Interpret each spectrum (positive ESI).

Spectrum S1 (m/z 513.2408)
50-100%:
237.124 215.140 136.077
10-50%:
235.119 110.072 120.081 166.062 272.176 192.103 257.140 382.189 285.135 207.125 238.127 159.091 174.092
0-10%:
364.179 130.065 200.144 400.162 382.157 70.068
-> Low-mass fragments fit 136.077 C8H10NO+, 130.065 C9H8N+. Commonly read as 136.077 (tyrosine immonium), though other structures fit. Tentative formulas, best first: C19H37N4O12+ (89% of fragment height). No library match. Elutes at 226 s.

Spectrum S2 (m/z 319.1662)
50-100%:
148.076 [C9H10NO+] 166.087 [C9H12NO2+] 194.082 [C10H12NO3+]
10-50%:
134.061 [C8H8NO+] 176.071 [C10H10NO2+] 149.082 [C6H13O4+] 135.068 [C8H9NO+•]
0-10%:
106.066 [C7H8N+] 136.073 231.153 167.092 259.146 [C15H19N2O2+ loss of C2H4O2] 132.083 195.086 120.080 124.078 177.073 126.093 150.087 196.091 178.086 283.149
-> C17H23N2O4+; most likely C17H22N2O4 as [M+H]+. No structure assigned. Elutes at 229 s.

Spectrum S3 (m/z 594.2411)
50-100%:
478.263 335.239 [C24H31O+] 460.251 [C23H40O7S+•]
10-50%:
336.243 208.065 [C7H14NO4S+] 479.265 227.144 [C16H19O+] 353.250 [C24H33O2+] 126.019 [C5H4NO3+] 317.225 461.257 159.093 480.264
0-10%:
253.158 215.140 120.082 462.257 568.228 [C24H42NO10S2+ loss of C2H2] 86.097 [C5H12N+] 378.175 [C20H28NO4S+] 243.170 229.157
-> C26H44NO10S2+; most likely C26H43NO10S2 as [M+H]+. No structure assigned. Class: Steroids and steroid derivatives. Elutes at 230 s.
Candidates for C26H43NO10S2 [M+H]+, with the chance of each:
- 0.04 CC(CCC(=O)NCCS(=O)(=O)O)C1CCC2C3C(=O)CC4CC(OS(=O)(=O)O)CCC4(C)C3CC(O)C12C (in silico)
- 0.03 CC(CCC(=O)NCCS(=O)(=O)O)C1CCC2C3C(OS(=O)(=O)O)CC4CC(=O)CCC4(C)C3CC(O)C12C (in silico)
- 0.03 CC(CCC(=O)NCCS(=O)(=O)O)C1CCC2C3C(O)CC4CC(=O)CCC4(C)C3CC(OS(=O)(=O)O)C12C (in silico)
- 0.90 other

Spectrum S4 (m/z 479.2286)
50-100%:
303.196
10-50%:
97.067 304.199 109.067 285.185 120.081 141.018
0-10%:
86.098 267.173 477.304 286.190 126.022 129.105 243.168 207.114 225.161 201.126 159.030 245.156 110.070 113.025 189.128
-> Mass differences fit C6H8O6 to 303.196. No confident formula. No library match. Elutes at 231 s.

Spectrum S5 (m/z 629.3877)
50-100%:
229.155 [C11H21N2O3+] 201.124 [C9H17N2O3+]
10-50%:
173.129 [C8H17N2O2+] 316.189 [C14H26N3O5+] 230.159 534.216 86.100
0-10%:
314.208 263.138 157.099 159.093 [C10H11N2+] 401.240 [C18H33N4O6+] 120.082 185.094 110.071 215.141 [C10H19N2O3+] 450.196 288.147 231.100 429.276 627.358 202.121
-> C29H53N6O9+; most likely C29H52N6O9 as [M+H]+. No structure assigned. Elutes at 231 s.

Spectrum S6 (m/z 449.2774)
50-100%:
120.082
10-50%:
159.092 [C10H11N2+] 170.060 [C9H6N4+•] 191.122 137.061 [C8H9O2+] 121.085 177.105 263.142
0-10%:
86.097 [C5H12N+] 160.096 233.166 [C14H21N2O+] 143.119 [C7H15N2O+] 130.067 175.120 [C6H15N4O2+] 185.094 305.156 [C21H21O2+] 132.083 205.099 171.118 [C13H15+] 235.107 158.095 275.129 [C16H19O4+]
-> C23H37N4O5+; most likely C23H36N4O5 as [M+H]+. No structure assigned. Class: Polypeptides. A better scan would help confirm this. Elutes at 231 s.

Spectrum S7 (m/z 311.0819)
50-100%:
156.078 [C6H10N3O2+]
10-50%:
108.045 [C6H6NO+] 156.012 [C6H6NO2S+] 311.081 [C12H15N4O4S+ (precursor)] 245.104 [C12H13N4O2+ loss of H2O2S] 154.062 [C6H8N3O2+]
0-10%:
173.059 218.024 [C6H8N3O4S+ loss of C6H7N] 92.051 155.068 157.081 127.052 [C5H7N2O2+] 141.054 230.079 157.049 157.015 126.068 110.062 109.046 246.109 158.083 124.050
-> Likely Sulfadimethoxine, COc1cc(NS(=O)(=O)c2ccc(N)cc2)nc(OC)n1 (C12H14N4O4S, [M+H]+). Class: Benzene and substituted derivatives. Elutes at 234 s.
Candidates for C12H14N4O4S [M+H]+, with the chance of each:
- 0.79 Sulfadimethoxine, COc1cc(NS(=O)(=O)c2ccc(N)cc2)nc(OC)n1
- 0.09 sulphamoprine, COc1cc(OC)nc(NS(=O)(=O)c2ccc(N)cc2)n1
- 0.05 Sulfadoxine, COc1ncnc(NS(=O)(=O)c2ccc(N)cc2)c1OC
- 0.07 other

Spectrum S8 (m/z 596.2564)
50-100%:
462.268
10-50%:
337.253 [C24H33O+] 463.271 319.243 [C24H31+] 227.143 [C16H19O+] 126.022 [C2H8NO3S+] 338.257 208.065 [C7H14NO4S+]
0-10%:
464.270 480.279 199.149 [C15H19+] 227.179 213.166 [C16H21+] 320.247 209.133 [C16H17+] 159.118 593.326 241.197 352.161 295.243 225.166 229.157
-> Tentatively 3-Sulfocholyltaurine, CC(CCC(=O)NCCS(=O)(=O)O)C1CCC2C3C(O)CC4CC(OS(=O)(=O)O)CCC4(C)C3CC(O)C12C or a related isomer (C26H45NO10S2, [M+H]+). Class: Steroids and steroid derivatives. Elutes at 236 s.
Candidates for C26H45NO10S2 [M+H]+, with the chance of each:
- 0.40 3-Sulfocholyltaurine, CC(CCC(=O)NCCS(=O)(=O)O)C1CCC2C3C(O)CC4CC(OS(=O)(=O)O)CCC4(C)C3CC(O)C12C
- 0.13 CC(CCC(=O)NCCS(=O)(=O)O)C1CCC2C3C(OS(=O)(=O)O)CC4CC(O)CCC4(C)C3CC(O)C12C
- 0.06 CC(CCC(=O)NCCS(=O)(=O)O)C1CCC2C3C(OS(=O)(=O)O)C(O)C4CC(O)CCC4(C)C3CCC12C
- 0.41 other

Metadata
Source: Mus musculus
Mass spectrometer: impact
Study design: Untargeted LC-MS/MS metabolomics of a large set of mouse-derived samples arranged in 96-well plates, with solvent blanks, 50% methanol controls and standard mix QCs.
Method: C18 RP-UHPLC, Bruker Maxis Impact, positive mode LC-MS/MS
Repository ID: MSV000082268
